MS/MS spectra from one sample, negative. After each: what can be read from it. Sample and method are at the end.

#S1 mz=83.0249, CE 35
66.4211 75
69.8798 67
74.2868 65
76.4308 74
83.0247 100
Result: Composition C3H3N2O-; not identified further. This scan alone may not settle the call. Much of the strong signal is not assigned to this ion. Observed at 1181 s.

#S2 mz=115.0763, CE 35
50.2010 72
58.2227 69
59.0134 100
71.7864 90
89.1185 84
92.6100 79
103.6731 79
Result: Composition C6H11O2-; not identified further. This scan alone may not settle the call. Much of the strong signal is not assigned to this ion. The spectrum may be mixed. Observed at 1179 s.

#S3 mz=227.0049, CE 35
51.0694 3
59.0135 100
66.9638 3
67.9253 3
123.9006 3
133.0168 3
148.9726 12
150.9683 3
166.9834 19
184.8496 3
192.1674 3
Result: Mass differences fit C2H4O2 to 166.9834. Ranked ion formulas (unconfirmed): C6H11O5S2- (45% of fragment height). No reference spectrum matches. Observed at 1173 s.

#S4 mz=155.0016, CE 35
59.0135 100 C2H3O2- (loss of CH4O3S)
76.9697 2
94.9800 1
Result: Ion formula probably C3H7O5S-. This spectrum alone may not be enough to confirm it. Confidence 0.75. Observed at 1183 s.
Possible structures for C3H8O5S [M-H]- (probability): LLQ, O=S(=O)(O)CC(O)CO, p=0.39; something else, p=0.61

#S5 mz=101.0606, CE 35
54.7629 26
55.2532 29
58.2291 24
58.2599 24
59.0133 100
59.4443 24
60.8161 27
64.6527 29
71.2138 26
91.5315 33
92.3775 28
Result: Ion formula probably C5H9O2-. This scan alone may not settle the call. Much of the strong signal is not assigned to this ion. The spectrum may be mixed. Observed at 1183 s.

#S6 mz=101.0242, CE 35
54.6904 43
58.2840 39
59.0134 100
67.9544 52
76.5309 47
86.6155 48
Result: Composition C4H5O3-; not identified further. This scan alone may not settle the call. Much of the strong signal is not assigned to this ion. Observed at 1172 s.

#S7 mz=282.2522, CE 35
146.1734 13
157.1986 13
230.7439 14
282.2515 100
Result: Ion formula probably C18H33O2-. What was isolated is the M+1 isotope of that ion. Observed at 1172 s.

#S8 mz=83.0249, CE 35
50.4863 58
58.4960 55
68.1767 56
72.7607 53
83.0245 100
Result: Ion formula probably C3H3N2O-. This scan alone may not settle the call. Much of the strong signal is not assigned to this ion. Observed at 1175 s.

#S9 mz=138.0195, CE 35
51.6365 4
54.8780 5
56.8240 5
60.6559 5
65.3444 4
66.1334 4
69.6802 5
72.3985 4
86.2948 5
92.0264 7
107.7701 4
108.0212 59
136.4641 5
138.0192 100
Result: Tentatively 4-Nitrophenol, O=[N+]([O-])c1ccc(O)cc1 (C6H5NO3, [M-H]-). Observed at 1182 s.

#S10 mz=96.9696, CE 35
52.2887 7
53.2503 7
55.5350 7
60.9928 100 CHO3- (loss of HCl)
76.1414 8
93.7668 8
Result: Ion formula probably CH2ClO3-. This scan alone may not settle the call. Confidence 0.86. Observed at 1183 s.

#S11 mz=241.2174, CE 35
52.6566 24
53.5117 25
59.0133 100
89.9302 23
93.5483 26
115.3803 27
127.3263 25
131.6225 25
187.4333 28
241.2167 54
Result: Composition C15H29O2-; not identified further. This scan alone may not settle the call. Much of the strong signal is not assigned to this ion. Observed at 1172 s.

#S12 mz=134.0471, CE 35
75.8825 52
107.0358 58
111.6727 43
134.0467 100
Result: Composition C5H4N5-; not identified further. This scan alone may not settle the call. Observed at 1174 s.

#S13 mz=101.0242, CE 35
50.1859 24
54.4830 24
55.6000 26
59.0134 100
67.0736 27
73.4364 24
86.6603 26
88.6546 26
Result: Composition C4H5O3-; not identified further. This scan alone may not settle the call. Much of the strong signal is not assigned to this ion. The spectrum may be mixed. Observed at 1177 s.

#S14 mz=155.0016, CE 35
59.0135 100 C2H3O2- (loss of CH4O3S)
76.9697 2
94.9801 1
Result: Ion formula probably C3H7O5S-. This spectrum alone may not be enough to confirm it. Confidence 0.79. Observed at 1178 s.
Possible structures for C3H8O5S [M-H]- (probability): LLQ, O=S(=O)(O)CC(O)CO, p=0.45; 2,2-dihydroxypropane-1-sulfonic acid, CC(O)(O)CS(=O)(=O)O, p=0.03; something else, p=0.52

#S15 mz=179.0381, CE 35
59.0135 100 C2H3O2-
67.2347 3
68.2259 2
71.7900 2
76.7109 2
82.6089 2
83.2683 2
84.9658 3
86.7292 2
114.4152 2
145.4297 3
152.2193 2
153.9706 3
Result: Likely formula C6H12O4S ([M-H]-, ion C6H11O4S-). This scan alone may not settle the call. Confidence 0.83. Observed at 1181 s.

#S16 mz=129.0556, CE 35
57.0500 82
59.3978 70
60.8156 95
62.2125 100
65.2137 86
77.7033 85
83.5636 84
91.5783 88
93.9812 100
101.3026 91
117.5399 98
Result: Ion formula probably C6H9O3-. This scan alone may not settle the call. Much of the strong signal is not assigned to this ion. The spectrum may be mixed. Observed at 1179 s.

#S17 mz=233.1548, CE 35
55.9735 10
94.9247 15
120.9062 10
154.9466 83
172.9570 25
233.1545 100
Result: Composition C15H21O2-; not identified further. Possibly formed in the source. Much of the strong signal is not assigned to this ion. Observed at 1180 s.

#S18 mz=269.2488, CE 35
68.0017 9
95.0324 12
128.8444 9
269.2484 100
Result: Ion formula probably C17H33O2-. This scan alone may not settle the call. Observed at 1172 s.

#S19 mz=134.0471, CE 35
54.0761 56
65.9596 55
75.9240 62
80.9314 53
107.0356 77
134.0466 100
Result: Composition C5H4N5-; not identified further. This scan alone may not settle the call. Much of the strong signal is not assigned to this ion. Observed at 1183 s.

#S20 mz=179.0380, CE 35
55.7852 3
57.3211 3
59.0135 100 C2H3O2-
60.1386 3
69.1790 2
82.6753 3
86.7422 2
91.0301 3
94.7743 2
110.3742 3
119.2442 2
135.4130 3
173.5549 7
Result: Likely formula C6H12O4S ([M-H]-, ion C6H11O4S-). This scan alone may not settle the call. Confidence 0.84. Observed at 1176 s.

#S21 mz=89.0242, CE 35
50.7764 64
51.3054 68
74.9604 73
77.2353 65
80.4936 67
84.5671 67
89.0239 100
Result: Composition C3H5O3-; not identified further. Possibly formed in the source. Much of the strong signal is not assigned to this ion. Observed at 1180 s.

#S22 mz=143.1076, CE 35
59.0135 100 C2H3O2- (loss of C6H12)
80.9164 5
85.0834 3
99.0058 5
143.1074 46 C8H15O2- (precursor)
Result: Likely formula C8H16O2 ([M-H]-, ion C8H15O2-). Confidence 0.79. Observed at 1176 s.
Possible structures for C8H16O2 [M-H]- (probability): octanoate, CCCCCCCC(=O)O, p=0.33; Hexyl acetate, CCCCCCOC(C)=O, p=0.04; something else, p=0.63

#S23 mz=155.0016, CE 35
59.0135 100 C2H3O2- (loss of CH4O3S)
76.9697 2
94.9800 1
Result: Ion formula probably C3H7O5S-. This spectrum alone may not be enough to confirm it. Confidence 0.78. Observed at 1173 s.
Possible structures for C3H8O5S [M-H]- (probability): LLQ, O=S(=O)(O)CC(O)CO, p=0.45; 2,2-dihydroxypropane-1-sulfonic acid, CC(O)(O)CS(=O)(=O)O, p=0.03; something else, p=0.52

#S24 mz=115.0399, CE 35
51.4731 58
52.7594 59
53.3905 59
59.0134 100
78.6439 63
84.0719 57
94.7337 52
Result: Composition C5H7O3-; not identified further. This scan alone may not settle the call. Much of the strong signal is not assigned to this ion. The spectrum may be mixed. Observed at 1176 s.

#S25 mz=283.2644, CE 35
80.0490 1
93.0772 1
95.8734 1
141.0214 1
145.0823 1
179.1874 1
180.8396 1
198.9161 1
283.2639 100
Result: Ion formula probably C18H35O2-. Observed at 1176 s.

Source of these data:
Sample origin: Vibrio cholerae
Acquired on: Thermo Fusion Orbitrap
Study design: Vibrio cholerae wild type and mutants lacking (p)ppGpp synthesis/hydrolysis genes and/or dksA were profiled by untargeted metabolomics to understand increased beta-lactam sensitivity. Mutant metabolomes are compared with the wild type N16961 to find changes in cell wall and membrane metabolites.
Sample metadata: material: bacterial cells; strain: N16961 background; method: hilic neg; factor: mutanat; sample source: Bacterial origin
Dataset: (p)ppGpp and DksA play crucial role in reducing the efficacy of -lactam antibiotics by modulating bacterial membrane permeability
